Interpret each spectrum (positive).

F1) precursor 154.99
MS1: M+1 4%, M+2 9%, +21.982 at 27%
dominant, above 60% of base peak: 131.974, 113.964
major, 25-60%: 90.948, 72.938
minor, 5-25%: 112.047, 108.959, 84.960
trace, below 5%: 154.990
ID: Likely inorganic or metal-containing ion. RT 7.8 min. CE 30.

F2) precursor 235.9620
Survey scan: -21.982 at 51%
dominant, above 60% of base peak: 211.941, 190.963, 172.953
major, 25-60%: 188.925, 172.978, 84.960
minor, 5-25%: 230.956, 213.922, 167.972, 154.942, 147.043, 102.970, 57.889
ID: Likely inorganic or metal-containing ion. RT 7.8 min. CE 30.

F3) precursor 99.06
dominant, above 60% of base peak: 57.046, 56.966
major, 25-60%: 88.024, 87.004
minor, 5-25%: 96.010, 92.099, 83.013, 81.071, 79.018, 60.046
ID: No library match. No confident formula. RT 7.8 min. CE 30.

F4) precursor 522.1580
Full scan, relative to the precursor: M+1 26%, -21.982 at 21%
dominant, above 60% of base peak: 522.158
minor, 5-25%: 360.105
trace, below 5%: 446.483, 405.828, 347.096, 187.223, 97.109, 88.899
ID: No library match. No confident formula. RT 7.8 min. CE 30.

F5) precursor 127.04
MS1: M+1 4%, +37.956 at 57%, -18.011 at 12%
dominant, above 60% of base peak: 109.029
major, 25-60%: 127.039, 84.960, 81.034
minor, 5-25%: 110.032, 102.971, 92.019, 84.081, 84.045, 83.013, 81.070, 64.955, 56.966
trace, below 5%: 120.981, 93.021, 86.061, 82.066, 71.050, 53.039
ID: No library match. No confident formula. Small ions: 83.013 C4H3O2+, 81.034 C5H5O+. RT 7.8 min. CE 30.

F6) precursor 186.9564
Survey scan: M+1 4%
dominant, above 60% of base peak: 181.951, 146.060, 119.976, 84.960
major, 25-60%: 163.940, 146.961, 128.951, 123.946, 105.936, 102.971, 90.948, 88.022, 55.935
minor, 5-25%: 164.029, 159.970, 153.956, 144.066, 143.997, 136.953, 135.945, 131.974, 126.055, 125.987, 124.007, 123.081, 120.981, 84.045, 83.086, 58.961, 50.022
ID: Likely inorganic or metal-containing ion. RT 7.9 min. CE 30.

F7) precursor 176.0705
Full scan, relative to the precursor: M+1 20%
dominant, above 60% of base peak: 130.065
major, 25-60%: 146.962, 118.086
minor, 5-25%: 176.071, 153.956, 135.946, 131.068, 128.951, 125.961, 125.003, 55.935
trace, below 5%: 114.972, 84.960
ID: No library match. No confident formula. Small ions: 130.065 C9H8N+. Often a marker: 130.065 (indole methylene); isomers are possible. RT 7.9 min. CE 30.

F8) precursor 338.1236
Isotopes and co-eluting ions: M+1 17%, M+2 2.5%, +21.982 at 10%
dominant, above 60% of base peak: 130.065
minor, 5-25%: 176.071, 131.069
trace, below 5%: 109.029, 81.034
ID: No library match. No confident formula. Small ions: 130.065 C9H8N+. Often a marker: 130.065 (indole methylene); isomers are possible. RT 7.9 min. CE 30.

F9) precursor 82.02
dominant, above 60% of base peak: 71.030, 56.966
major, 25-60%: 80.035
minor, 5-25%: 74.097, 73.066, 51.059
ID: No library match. No confident formula. The spectrum may be mixed. RT 7.9 min. CE 30.

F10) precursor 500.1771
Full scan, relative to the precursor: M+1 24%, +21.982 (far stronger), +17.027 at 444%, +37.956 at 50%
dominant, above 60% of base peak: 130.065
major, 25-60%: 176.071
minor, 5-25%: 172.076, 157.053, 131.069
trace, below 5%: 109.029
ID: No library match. No confident formula. Small ions: 130.065 C9H8N+. Often a marker: 130.065 (indole methylene); isomers are possible. RT 7.9 min. CE 30.

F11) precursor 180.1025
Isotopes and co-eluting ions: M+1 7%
dominant, above 60% of base peak: 120.081
minor, 5-25%: 157.993, 140.069, 139.983, 129.979, 121.085, 116.003, 111.969, 97.992, 56.966
trace, below 5%: 180.102, 157.975, 121.066, 84.961
ID: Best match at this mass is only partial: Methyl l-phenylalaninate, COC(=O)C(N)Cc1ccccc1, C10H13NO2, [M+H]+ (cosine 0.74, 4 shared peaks). No confident formula. Small ions: 120.081 C8H10N+. Often a marker: 120.081 (phenylalanine immonium); isomers are possible. RT 7.9 min. CE 30.

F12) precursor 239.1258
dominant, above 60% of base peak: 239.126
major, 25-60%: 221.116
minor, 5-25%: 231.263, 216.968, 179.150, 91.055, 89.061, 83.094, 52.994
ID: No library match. No confident formula. Small ions: 89.061 C4H9O2+. Often a marker: 89.061 (polyethylene glycol unit); isomers are possible. RT 7.9 min. CE 30.

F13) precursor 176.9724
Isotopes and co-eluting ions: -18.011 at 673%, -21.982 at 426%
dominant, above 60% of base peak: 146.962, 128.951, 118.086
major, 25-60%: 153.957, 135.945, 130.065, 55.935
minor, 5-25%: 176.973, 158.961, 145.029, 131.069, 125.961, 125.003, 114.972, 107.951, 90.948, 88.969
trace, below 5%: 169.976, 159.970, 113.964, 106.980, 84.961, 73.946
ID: Likely inorganic or metal-containing ion. RT 7.9 min. CE 30.

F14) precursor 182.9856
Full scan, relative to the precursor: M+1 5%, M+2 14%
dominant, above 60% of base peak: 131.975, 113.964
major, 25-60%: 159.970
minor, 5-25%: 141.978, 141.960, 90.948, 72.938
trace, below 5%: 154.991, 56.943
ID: Likely inorganic or metal-containing ion. RT 7.9 min. CE 30.

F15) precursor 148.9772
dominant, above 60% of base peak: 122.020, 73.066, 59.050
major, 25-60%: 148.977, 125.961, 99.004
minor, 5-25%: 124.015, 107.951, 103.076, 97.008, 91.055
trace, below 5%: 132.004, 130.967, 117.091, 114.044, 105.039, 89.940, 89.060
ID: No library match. No confident formula. The spectrum may be mixed. RT 8.0 min. CE 30.

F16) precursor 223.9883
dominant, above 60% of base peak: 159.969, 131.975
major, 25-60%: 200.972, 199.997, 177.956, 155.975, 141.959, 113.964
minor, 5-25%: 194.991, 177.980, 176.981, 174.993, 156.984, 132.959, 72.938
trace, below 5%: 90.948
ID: Likely inorganic or metal-containing ion. RT 8.0 min. CE 30.

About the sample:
Sample origin: Zea mays
Acquired on: Thermo Q Exactive Orbitrap
Study design: Maize plants were grown under different temperature regimes (normal, hot day, hot day and hot night). Developing kernels were sampled at several days after pollination.
Treatment: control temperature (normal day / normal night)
Material: Maize kernel
Method: positive mode
Time: 16 days after pollination
Run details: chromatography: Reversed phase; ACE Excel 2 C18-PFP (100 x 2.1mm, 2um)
Title: 2014 Biotron Experiment Metabolites
Accession: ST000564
